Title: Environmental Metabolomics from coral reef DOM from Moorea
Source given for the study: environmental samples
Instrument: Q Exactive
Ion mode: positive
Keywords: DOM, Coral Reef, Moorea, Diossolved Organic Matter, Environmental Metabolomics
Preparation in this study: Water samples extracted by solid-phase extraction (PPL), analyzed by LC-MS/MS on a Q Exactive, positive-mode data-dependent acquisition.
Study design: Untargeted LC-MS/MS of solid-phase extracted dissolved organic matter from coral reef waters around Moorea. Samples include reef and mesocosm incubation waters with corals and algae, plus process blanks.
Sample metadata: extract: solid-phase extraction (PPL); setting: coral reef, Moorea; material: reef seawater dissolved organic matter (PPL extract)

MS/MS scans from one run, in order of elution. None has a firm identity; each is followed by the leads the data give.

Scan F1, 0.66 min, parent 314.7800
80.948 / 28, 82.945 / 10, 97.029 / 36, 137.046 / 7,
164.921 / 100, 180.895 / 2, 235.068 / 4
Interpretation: Reads as inorganic or metal-containing ion. Estimated probability 0.80.

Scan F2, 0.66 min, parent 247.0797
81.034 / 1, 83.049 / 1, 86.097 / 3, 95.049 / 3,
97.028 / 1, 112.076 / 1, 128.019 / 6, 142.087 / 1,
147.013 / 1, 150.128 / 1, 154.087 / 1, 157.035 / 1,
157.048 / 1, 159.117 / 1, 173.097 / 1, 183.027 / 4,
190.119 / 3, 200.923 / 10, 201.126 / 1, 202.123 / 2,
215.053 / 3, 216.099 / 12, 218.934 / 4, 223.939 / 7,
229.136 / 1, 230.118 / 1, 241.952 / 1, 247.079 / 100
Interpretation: Precursor loses CH4O to 215.053. Low-mass fragments fit 159.117 C12H15+, 97.028 C5H5O2+, 95.049 C6H7O+, 83.049 C5H7O+, 81.034 C5H5O+. No confident formula. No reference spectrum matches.

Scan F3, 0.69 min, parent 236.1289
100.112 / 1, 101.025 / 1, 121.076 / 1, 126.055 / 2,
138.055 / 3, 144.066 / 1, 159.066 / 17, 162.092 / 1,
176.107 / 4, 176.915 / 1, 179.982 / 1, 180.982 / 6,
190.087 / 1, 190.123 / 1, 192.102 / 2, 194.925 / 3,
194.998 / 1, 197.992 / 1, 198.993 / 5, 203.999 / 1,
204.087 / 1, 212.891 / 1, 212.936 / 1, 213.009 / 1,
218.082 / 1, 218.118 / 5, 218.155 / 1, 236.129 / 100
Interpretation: Ion formula C13H18NO3+; adduct and structure open. This scan alone may not settle the call.

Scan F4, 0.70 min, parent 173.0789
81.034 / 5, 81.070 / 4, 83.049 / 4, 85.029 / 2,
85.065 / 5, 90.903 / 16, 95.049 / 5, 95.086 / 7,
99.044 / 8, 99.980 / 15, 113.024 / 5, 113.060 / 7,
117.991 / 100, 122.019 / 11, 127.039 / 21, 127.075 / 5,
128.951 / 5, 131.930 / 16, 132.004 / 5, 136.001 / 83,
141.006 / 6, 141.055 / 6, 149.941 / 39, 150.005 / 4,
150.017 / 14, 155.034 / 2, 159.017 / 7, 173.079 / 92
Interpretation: Tentative composition C6H14NaO4+. Another ion of the same compound would help confirm this. Much of the strong signal is not assigned to this ion.

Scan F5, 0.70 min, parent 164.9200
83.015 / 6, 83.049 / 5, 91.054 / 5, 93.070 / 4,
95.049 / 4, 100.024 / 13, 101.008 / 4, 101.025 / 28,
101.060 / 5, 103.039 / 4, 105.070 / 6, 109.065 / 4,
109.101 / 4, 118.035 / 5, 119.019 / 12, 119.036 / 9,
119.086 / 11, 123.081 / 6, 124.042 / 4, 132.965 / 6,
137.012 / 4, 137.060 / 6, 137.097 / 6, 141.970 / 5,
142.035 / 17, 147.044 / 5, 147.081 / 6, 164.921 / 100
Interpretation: No confident formula. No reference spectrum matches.

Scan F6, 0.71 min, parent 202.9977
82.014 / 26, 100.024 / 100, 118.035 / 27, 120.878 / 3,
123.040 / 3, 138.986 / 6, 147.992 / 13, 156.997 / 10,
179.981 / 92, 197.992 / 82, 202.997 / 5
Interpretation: Likely magnesium adduct ion: MgC4H7N2O4S+. Estimated probability 0.50.

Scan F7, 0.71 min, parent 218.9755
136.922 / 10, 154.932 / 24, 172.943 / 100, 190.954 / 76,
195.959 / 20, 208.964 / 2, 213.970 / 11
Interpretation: Reads as inorganic or metal-containing ion. Estimated probability 0.80.

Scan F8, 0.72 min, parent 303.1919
84.045 / 11 (C4H6NO+), 97.065 / 3 (C6H9O+), 102.055 / 9 (C4H8NO2+), 114.091 / 2 (C6H12NO+),
130.050 / 8 (C5H8NO3+), 148.060 / 8 (C5H10NO4+), 159.066 / 2 (C7H11O4+), 172.085 / 1,
183.117 / 1, 186.100 / 1, 212.115 / 1, 216.124 / 1 (C10H18NO4+),
227.139 / 1 (C11H19N2O3+), 241.157 / 2, 243.138 / 1, 244.119 / 1,
244.142 / 4, 245.113 / 2 (C10H17N2O5+), 256.895 / 3, 257.153 / 1,
258.181 / 1, 259.130 / 2 (C11H19N2O5+), 274.906 / 9, 285.012 / 1,
285.116 / 1, 285.149 / 1, 292.917 / 2, 303.192 / 100 (precursor)
Interpretation: Likely formula C14H26N2O5 ([M+H]+, ion C14H27N2O5+). Estimated probability 0.83.

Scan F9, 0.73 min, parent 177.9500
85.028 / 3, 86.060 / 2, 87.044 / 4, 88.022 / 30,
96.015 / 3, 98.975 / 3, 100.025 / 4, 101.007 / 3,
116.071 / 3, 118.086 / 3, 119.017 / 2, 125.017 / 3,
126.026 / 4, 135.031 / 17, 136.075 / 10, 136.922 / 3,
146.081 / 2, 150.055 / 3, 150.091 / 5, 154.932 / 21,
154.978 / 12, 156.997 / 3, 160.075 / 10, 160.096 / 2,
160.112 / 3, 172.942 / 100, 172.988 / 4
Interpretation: No confident formula. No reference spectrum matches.

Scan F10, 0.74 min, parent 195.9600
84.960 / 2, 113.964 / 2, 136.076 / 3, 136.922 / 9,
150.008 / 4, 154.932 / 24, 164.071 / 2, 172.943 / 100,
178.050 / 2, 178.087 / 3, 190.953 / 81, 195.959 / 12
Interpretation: Reads as inorganic or metal-containing ion. Estimated probability 0.80.

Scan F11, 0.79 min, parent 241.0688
79.055 / 6 (C6H7+), 81.070 / 7 (C6H9+), 84.960 / 6, 93.070 / 15 (C7H9+),
97.065 / 5 (C6H9O+), 107.086 / 19, 119.086 / 6, 121.065 / 12 (C8H9O+),
121.102 / 14, 123.081 / 9 (C8H11O+), 135.081 / 12, 135.117 / 6,
139.075 / 6 (C8H11O2+), 142.939 / 37, 149.096 / 6, 159.066 / 25 (C7H11O4+),
159.080 / 5, 163.076 / 18, 167.071 / 11 (C9H11O3+), 177.091 / 11,
181.048 / 100 (C7H10NaO4+), 181.087 / 16, 195.102 / 6, 205.086 / 7,
205.122 / 9, 209.118 / 5, 223.133 / 11, 241.068 / 70 (precursor)
Interpretation: Tentatively triacetin, CC(=O)OCC(COC(C)=O)OC(C)=O or a related isomer (C9H14O6, [M+Na]+). Estimated probability 0.65.
Ranked candidates for C9H14O6 [M+Na]+: triacetin, CC(=O)OCC(COC(C)=O)OC(C)=O: 0.13; other: 0.87

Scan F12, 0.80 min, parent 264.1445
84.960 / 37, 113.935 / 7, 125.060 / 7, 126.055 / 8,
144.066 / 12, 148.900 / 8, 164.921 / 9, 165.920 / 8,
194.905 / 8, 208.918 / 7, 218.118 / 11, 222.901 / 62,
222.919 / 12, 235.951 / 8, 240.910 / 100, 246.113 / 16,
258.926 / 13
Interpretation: Reads as inorganic or metal-containing ion. Estimated probability 0.80.

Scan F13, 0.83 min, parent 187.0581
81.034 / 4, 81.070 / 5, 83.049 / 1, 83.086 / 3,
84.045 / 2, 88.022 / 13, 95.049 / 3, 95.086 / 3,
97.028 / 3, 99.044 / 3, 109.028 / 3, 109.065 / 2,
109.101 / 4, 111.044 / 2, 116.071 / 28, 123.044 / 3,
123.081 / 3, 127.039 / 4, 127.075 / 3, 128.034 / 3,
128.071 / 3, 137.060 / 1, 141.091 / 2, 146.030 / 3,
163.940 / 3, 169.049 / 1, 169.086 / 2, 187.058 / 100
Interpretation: Tentative composition C6H12NaO5+. This scan alone may not settle the call.

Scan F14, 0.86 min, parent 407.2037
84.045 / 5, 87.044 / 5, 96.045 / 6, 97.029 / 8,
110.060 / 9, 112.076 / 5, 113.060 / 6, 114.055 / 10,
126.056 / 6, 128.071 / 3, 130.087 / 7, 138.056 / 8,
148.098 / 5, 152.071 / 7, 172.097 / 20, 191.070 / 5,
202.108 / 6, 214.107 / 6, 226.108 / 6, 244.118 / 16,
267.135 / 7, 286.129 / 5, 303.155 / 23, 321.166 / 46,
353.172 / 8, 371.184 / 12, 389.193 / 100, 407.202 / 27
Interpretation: Precursor loses H2O to 389.193, 2 H2O to 371.184. Low-mass fragments fit 172.097 C8H14NO3+, 152.071 C8H10NO2+, 130.087 C6H12NO2+, 126.056 C6H8NO2+, 114.055 C5H8NO2+, 113.060 C6H9O2+, 112.076 C6H10NO+, 110.060 C6H8NO+, 97.029 C5H5O2+, 96.045 C5H6NO+, 87.044 C4H7O2+, 84.045 C4H6NO+. Candidate ion formulas, none certain: C17H31N2O9+ 0.33. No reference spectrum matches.

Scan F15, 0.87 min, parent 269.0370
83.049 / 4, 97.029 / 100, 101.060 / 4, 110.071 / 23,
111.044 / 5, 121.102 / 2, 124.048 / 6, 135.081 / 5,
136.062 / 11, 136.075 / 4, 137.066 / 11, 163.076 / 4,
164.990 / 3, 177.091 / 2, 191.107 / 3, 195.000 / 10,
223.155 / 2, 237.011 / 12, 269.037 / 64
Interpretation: Precursor loses CH4O to 237.011. Candidate ion formulas, none certain: C16H10ClO2+ 0.08. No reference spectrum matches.

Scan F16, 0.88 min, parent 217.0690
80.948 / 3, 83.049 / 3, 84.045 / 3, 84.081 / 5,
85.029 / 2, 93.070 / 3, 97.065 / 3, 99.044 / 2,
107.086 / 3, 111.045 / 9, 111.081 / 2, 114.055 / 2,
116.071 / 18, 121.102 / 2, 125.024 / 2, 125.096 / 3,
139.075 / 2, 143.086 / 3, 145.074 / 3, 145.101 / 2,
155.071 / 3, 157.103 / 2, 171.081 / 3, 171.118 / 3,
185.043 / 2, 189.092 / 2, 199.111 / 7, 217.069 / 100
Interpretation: Precursor loses CH4O to 185.043. Low-mass fragments fit 145.101 C11H13+, 114.055 C5H8NO2+, 111.081 C7H11O+, 93.070 C7H9+, 84.045 C4H6NO+, 83.049 C5H7O+. No confident formula. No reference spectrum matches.

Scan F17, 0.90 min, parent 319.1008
81.070 / 1 (C6H9+), 83.050 / 1 (C5H7O+), 85.029 / 1 (C4H5O2+), 96.045 / 1,
97.029 / 2 (C5H5O2+), 109.065 / 1 (C7H9O+), 111.044 / 2 (C6H7O2+), 127.076 / 1 (C7H11O2+),
143.086 / 1 (C11H11+), 159.078 / 2, 171.118 / 3, 173.043 / 1 (C5H10NaO5+),
185.081 / 1 (C9H13O4+), 187.058 / 11 (C6H12NaO5+), 197.133 / 1, 199.112 / 1,
241.122 / 1, 245.114 / 1, 245.156 / 1, 255.100 / 1,
255.136 / 1, 273.148 / 2, 287.074 / 2 (C10H16NaO8+), 287.126 / 1,
301.110 / 1, 301.144 / 1, 301.184 / 1, 319.100 / 100 (precursor)
Interpretation: Tentative composition C11H20NaO9+. This scan alone may not settle the call. Estimated probability 0.80.

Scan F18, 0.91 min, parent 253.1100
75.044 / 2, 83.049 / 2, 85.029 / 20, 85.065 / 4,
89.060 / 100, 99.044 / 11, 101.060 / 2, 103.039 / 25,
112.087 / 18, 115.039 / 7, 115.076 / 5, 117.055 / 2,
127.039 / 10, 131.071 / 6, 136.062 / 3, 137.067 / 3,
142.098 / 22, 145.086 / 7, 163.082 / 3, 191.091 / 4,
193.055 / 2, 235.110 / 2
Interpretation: Low-mass fragments fit 145.086 C7H13O3+, 131.071 C6H11O3+, 112.087 C5H10N3+, 103.039 C4H7O3+, 89.060 C4H9O2+. Candidate ion formulas, none certain: C10H21O5S+ 0.09. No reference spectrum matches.

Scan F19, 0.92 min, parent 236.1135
84.045 / 4, 116.071 / 2, 117.055 / 4, 126.055 / 11,
138.055 / 6, 141.055 / 2, 144.066 / 2, 159.065 / 100 (C7H11O4+),
190.123 / 2, 192.102 / 2, 204.086 / 3, 218.119 / 4
Interpretation: [M+NH4]+ of C9H14O6, probably triacetin, CC(=O)OCC(COC(C)=O)OC(C)=O. Estimated probability 0.79.
Ranked candidates for C9H14O6 [M+NH4]+: triacetin, CC(=O)OCC(COC(C)=O)OC(C)=O: 0.79; 1,1-diacetyloxypropan-2-yl acetate, CC(=O)OC(C)C(OC(C)=O)OC(C)=O: 0.04; other: 0.17
